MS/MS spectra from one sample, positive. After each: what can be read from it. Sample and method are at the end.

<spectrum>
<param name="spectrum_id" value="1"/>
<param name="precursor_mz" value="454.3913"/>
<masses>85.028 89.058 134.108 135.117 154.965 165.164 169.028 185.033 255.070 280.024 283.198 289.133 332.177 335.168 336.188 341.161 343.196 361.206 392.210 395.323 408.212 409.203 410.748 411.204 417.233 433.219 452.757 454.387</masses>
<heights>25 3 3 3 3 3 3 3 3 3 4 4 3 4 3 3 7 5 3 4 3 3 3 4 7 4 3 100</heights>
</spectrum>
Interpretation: By mass alone: 165.164 C12H21+, 135.117 C10H15+, 85.028 C4H5O2+. Eluted at 531 s.

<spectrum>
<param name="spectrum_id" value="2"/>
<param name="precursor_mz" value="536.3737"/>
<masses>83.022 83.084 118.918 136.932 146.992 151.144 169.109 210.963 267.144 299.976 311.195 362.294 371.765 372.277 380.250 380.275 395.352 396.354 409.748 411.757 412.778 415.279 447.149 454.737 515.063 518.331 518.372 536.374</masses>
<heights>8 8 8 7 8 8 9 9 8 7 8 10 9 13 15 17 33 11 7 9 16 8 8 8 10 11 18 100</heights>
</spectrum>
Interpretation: Best ion formula, uncertain: C27H55NO7P+. A better scan would help confirm this. Eluted at 549 s.

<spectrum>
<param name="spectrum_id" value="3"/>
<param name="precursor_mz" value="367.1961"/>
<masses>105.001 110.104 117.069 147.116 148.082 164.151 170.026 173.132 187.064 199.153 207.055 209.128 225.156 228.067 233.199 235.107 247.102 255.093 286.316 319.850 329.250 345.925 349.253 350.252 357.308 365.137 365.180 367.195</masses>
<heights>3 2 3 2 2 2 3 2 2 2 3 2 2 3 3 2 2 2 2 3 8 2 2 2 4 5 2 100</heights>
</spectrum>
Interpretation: Unknown. Eluted at 560 s.

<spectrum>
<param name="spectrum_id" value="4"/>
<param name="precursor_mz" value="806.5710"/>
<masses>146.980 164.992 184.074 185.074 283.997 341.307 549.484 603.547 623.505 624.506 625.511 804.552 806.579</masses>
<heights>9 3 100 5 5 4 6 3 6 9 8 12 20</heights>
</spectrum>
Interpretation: C46H81NO8P+; most likely C46H80NO8P as [M+H]+. No structure assigned. Likely class: Glycerophospholipids. Eluted at 606 s.
Annotated peaks: 806.579 precursor | 341.307 C21H41O3+ | 283.997 C10H7NO7P+ | 184.074 C5H15NO4P+

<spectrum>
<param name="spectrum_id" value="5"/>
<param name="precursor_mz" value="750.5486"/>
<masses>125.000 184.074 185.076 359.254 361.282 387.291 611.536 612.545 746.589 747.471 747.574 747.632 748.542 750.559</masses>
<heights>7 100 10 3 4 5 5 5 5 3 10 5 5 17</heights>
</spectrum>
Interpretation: C40H81NO7PS+; most likely C40H80NO7PS as [M+H]+. No structure assigned. Eluted at 645 s.
Annotated peaks: 387.291 C25H39O3+ | 184.074 C5H15NO4P+ | 125.000 C2H6O4P+
Structure candidates, most likely first: 0.30 palmitoyl monothiophosphatidylcholine, CCCCCCCCCCCCCCCC(=O)OCC(COP(=O)([O-])OCC[N+](C)(C)C)SC(=O)CCCCCCCCCCCCCCC as [M+H]+ | 0.25 palmitoyl monothiophosphatidylcholine, CCCCCCCCCCCCCCCC(=O)OCC(COP(=O)(O)OCC[N+](C)(C)C)SC(=O)CCCCCCCCCCCCCCC as [M]+ | 0.45 something else

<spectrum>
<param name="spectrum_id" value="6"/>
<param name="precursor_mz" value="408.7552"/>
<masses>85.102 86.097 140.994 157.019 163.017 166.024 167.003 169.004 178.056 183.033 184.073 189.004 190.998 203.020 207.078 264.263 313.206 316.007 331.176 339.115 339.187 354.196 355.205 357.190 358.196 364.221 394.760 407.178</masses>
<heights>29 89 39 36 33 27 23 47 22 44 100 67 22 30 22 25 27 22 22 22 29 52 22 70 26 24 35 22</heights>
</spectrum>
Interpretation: By mass alone: 86.097 C5H12N+, 85.102 C6H13+. Eluted at 703 s.

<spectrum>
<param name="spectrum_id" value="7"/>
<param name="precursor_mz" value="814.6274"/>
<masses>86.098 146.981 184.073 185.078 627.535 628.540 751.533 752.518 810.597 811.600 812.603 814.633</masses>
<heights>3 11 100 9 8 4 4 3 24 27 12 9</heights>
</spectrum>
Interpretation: Probably PC 38:3, C46H86NO8P, as [M+H]+. The selected precursor is its M+2 isotope peak. Eluted at 734 s.

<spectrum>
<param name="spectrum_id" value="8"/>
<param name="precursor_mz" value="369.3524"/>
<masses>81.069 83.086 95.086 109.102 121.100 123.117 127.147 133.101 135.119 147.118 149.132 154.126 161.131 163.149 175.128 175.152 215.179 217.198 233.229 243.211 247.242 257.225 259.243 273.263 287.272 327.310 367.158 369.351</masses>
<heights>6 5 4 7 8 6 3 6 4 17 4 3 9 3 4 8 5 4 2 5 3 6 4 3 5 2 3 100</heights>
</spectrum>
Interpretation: Composition C27H45+; not identified further. Eluted at 787 s.

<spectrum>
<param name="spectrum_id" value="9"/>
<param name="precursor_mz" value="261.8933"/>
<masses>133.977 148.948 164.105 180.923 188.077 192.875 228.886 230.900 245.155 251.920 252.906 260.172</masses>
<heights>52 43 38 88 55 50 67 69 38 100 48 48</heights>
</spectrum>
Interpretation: Likely inorganic or metal-containing ion. Eluted at 823 s.

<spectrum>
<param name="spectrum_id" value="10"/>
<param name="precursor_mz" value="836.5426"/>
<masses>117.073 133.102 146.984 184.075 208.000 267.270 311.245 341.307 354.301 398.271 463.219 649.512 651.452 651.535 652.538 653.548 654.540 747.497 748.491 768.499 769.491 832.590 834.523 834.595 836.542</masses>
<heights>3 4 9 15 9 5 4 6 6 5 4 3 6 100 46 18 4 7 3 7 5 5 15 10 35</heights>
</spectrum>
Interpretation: Best ion formula, uncertain: C46H79NO10P+. Eluted at 876 s.

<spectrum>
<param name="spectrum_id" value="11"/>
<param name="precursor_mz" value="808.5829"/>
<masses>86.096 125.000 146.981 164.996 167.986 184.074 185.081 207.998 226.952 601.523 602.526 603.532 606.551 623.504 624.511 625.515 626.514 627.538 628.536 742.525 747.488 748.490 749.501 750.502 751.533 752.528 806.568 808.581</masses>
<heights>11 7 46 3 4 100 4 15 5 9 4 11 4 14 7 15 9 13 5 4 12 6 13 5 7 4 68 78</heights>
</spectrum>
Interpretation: Best ion formula, uncertain: C44H84NNaO8P+. Likely class: Glycerophospholipids. Eluted at 878 s.
Annotated peaks: 808.581 precursor | 627.538 C41H71O4+ | 603.532 C37H72NaO4+ | 185.081 C9H13O4+ | 146.981 C2H5NaO4P+ | 86.096 C5H12N+

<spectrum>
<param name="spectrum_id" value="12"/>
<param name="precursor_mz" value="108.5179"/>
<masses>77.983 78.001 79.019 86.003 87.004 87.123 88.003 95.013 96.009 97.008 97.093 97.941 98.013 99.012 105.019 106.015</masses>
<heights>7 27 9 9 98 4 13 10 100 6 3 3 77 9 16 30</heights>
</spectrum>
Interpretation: No confident match or formula. Eluted at 882 s.

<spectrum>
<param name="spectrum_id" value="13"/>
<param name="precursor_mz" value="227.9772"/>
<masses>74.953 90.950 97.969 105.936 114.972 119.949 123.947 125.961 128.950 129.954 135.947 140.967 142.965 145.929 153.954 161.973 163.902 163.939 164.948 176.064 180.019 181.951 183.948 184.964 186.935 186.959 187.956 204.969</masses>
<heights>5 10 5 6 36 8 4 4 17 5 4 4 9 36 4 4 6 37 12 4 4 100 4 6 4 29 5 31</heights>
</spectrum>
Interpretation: Likely inorganic or metal-containing ion. Eluted at 900 s.

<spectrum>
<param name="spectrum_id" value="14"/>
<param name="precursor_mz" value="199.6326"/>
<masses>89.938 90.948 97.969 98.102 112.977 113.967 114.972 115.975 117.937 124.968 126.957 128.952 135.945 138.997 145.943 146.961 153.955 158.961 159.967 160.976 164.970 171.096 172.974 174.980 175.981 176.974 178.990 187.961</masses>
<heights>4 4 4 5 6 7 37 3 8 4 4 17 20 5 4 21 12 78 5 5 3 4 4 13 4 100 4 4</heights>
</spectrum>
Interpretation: Likely inorganic or metal-containing ion. Eluted at 900 s.

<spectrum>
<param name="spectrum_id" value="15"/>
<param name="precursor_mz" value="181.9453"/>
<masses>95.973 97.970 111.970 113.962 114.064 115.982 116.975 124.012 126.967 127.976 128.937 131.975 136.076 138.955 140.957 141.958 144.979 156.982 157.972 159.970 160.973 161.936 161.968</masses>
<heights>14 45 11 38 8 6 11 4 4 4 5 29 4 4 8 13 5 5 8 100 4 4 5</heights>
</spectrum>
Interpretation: Likely inorganic or metal-containing ion. Eluted at 901 s.

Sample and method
Source: Mus musculus
Mass spectrometer: maXis
Preparation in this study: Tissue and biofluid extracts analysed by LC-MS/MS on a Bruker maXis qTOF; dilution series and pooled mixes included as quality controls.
Treatment: poly I:C, no Streptococcus
Material: fetal intestine
Dataset: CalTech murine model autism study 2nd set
